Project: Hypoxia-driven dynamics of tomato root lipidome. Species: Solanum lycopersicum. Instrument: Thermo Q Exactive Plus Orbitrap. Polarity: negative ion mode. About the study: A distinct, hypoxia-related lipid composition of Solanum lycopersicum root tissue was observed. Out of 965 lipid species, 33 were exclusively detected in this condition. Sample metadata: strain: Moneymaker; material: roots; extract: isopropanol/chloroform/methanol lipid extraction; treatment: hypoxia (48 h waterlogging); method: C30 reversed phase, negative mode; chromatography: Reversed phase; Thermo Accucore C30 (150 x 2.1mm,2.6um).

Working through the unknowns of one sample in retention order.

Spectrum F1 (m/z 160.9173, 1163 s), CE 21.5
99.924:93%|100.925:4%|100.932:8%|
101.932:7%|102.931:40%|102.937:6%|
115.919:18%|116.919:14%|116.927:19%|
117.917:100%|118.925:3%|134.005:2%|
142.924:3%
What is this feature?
Likely inorganic or metal-containing ion. (p = 0.80) The spectrum may be mixed.

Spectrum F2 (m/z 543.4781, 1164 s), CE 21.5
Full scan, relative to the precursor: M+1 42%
60.886:1%|71.014:4% (C3H3O2-)|252.048:1%|
262.878:1%|328.991:1%|499.487:11% (C35H63O- loss of CO2)|
522.170:1%|543.478:100% (C36H63O3- (precursor))
Identity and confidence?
Best ion formula, uncertain: C36H63O3-. This scan alone may not settle the call. (p = 0.79)

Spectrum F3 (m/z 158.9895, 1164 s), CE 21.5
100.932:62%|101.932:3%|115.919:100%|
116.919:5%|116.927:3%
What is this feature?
Likely inorganic or metal-containing ion. (p = 0.80) The spectrum may be mixed.

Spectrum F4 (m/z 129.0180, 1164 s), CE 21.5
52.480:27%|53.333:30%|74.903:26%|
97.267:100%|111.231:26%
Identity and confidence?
Likely inorganic or metal-containing ion. This scan alone may not settle the call. (p = 0.78) The spectrum may be mixed.

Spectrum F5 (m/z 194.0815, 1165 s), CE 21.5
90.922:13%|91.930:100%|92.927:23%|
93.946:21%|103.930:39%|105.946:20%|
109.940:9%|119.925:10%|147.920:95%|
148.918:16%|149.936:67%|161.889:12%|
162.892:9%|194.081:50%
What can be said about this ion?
Likely inorganic or metal-containing ion. (p = 0.80) The spectrum may be mixed.

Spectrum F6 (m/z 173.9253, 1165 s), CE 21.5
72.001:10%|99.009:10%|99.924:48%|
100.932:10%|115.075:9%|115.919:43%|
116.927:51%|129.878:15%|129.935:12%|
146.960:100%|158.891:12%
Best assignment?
Likely inorganic or metal-containing ion. (p = 0.80)

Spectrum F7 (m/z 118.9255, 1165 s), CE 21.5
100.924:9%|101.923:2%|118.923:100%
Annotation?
Likely inorganic or metal-containing ion. This scan alone may not settle the call. (p = 0.78)

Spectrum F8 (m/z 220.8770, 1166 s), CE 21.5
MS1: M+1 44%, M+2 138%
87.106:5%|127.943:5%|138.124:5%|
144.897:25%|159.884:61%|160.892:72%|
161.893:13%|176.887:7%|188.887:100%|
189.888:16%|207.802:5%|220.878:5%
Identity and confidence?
Likely inorganic or metal-containing ion. (p = 0.80)

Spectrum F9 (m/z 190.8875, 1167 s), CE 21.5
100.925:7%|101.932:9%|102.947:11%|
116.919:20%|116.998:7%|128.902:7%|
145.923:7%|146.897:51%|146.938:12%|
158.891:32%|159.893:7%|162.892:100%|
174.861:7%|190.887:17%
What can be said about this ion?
Likely inorganic or metal-containing ion. (p = 0.80) The spectrum may be mixed.

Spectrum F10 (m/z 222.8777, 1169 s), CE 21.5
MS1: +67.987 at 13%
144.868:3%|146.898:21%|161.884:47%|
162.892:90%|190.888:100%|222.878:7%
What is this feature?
Likely inorganic or metal-containing ion. (p = 0.80)

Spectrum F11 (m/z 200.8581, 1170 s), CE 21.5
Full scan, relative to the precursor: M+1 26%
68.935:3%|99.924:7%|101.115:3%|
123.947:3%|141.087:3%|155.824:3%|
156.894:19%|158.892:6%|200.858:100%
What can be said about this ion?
Likely inorganic or metal-containing ion. (p = 0.80)

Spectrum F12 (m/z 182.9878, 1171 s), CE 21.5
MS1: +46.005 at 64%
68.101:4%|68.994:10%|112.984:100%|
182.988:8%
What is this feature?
Likely inorganic or metal-containing ion. This scan alone may not settle the call. (p = 0.78)

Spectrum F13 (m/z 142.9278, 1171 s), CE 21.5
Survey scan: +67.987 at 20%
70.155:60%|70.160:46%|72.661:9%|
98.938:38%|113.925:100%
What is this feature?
Likely inorganic or metal-containing ion. This scan alone may not settle the call. (p = 0.78)

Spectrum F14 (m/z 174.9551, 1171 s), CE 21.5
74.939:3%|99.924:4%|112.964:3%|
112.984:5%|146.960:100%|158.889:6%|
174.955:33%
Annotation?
Likely inorganic or metal-containing ion. This scan alone may not settle the call. (p = 0.78)

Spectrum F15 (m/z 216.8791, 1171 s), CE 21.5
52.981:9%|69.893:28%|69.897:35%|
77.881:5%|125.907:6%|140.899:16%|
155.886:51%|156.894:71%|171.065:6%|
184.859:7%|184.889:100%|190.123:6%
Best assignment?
Likely inorganic or metal-containing ion. (p = 0.80)

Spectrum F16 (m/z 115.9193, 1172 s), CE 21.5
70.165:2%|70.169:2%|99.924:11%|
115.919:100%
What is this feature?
Likely inorganic or metal-containing ion. This scan alone may not settle the call. (p = 0.78)

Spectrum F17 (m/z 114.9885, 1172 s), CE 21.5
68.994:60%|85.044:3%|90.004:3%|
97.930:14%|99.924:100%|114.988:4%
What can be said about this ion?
Likely inorganic or metal-containing ion. This scan alone may not settle the call. (p = 0.76) The spectrum may be mixed.

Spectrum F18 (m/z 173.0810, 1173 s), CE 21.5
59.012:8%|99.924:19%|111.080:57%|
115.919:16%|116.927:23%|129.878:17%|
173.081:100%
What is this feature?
Likely inorganic or metal-containing ion. This scan alone may not settle the call. (p = 0.78)

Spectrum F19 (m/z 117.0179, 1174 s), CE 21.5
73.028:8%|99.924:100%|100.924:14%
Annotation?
Likely inorganic or metal-containing ion. (p = 0.80) The spectrum may be mixed.

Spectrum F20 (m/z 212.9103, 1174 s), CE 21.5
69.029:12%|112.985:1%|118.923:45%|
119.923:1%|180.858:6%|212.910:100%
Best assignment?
Likely inorganic or metal-containing ion. (p = 0.80)

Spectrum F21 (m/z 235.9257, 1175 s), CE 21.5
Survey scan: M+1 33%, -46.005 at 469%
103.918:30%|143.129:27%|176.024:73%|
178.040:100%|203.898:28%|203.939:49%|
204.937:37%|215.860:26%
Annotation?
Likely inorganic or metal-containing ion. This scan alone may not settle the call. (p = 0.78)

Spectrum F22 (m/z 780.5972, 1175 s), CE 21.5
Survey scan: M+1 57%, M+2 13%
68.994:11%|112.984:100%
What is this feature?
Best ion formula, uncertain: C43H83NNaO9-. This ion alone may not settle the call.

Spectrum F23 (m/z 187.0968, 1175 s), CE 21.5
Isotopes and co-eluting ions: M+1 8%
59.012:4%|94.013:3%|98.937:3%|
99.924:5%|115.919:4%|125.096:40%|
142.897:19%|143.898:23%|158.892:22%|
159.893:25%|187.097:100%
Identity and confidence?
Likely inorganic or metal-containing ion. This scan alone may not settle the call. (p = 0.78)

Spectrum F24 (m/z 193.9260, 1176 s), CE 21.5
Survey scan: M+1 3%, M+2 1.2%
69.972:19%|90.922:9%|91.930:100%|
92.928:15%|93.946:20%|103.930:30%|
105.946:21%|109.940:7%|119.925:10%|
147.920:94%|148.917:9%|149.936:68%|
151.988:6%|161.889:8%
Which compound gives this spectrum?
Likely inorganic or metal-containing ion. (p = 0.80)

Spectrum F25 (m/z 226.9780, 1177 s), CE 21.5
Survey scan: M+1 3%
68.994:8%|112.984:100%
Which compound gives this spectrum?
Likely inorganic or metal-containing ion. This scan alone may not settle the call. (p = 0.78)

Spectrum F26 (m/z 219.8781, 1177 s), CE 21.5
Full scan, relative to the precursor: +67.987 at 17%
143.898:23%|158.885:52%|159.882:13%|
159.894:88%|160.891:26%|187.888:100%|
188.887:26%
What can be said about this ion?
Likely inorganic or metal-containing ion. (p = 0.80)

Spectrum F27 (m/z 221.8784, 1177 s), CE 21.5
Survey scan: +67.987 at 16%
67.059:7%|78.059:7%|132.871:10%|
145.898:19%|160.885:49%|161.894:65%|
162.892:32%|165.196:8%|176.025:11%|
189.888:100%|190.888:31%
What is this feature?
Likely inorganic or metal-containing ion. (p = 0.80)

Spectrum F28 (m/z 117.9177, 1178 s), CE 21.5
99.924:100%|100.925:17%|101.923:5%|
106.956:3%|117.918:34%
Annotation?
Likely inorganic or metal-containing ion. This scan alone may not settle the call. (p = 0.77) The spectrum may be mixed.

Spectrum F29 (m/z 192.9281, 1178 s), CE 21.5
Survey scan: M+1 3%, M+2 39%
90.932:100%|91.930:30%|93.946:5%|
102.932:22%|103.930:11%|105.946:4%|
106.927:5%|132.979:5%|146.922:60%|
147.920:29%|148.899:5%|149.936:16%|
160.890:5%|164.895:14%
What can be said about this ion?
Likely inorganic or metal-containing ion. (p = 0.80)
